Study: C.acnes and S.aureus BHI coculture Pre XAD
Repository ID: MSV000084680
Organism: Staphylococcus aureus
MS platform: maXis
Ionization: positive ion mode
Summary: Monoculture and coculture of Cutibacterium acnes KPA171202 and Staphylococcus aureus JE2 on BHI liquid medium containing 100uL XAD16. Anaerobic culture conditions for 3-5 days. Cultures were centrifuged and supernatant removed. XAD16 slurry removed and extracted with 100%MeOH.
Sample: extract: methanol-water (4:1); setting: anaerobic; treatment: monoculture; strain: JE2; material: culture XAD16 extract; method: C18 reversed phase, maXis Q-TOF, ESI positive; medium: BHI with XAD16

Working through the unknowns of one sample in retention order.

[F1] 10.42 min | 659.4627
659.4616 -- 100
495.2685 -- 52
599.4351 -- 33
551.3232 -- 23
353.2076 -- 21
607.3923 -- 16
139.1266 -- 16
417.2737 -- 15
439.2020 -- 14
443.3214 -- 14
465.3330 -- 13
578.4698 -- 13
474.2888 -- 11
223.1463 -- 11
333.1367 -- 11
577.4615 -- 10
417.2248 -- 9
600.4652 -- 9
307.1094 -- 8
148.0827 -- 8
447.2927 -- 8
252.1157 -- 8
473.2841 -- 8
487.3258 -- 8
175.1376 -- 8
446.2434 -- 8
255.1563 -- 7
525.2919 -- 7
Tentative composition C36H64N2NaO7+. The call may need more than this one scan.

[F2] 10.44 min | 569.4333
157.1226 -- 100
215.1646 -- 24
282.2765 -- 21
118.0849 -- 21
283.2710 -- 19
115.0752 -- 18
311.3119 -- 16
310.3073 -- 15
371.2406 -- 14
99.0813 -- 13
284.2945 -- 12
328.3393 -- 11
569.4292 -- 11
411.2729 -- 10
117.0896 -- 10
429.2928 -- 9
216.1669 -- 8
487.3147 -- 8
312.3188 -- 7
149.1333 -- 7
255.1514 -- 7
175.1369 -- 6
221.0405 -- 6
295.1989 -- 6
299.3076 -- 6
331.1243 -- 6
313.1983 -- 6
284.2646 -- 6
By mass alone: 157.1226 C9H17O2+, 115.0752 C6H11O2+. Formula: undetermined. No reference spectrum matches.

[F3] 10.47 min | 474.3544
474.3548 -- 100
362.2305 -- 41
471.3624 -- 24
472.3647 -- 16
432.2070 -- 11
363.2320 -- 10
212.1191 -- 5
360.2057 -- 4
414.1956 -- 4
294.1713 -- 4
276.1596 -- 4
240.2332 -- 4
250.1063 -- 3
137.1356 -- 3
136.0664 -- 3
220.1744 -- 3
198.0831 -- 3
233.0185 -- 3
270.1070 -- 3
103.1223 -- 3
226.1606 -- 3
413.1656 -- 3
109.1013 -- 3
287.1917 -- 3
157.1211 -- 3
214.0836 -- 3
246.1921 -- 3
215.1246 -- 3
Tentative composition C29H48NO4+. A better scan would help confirm this.
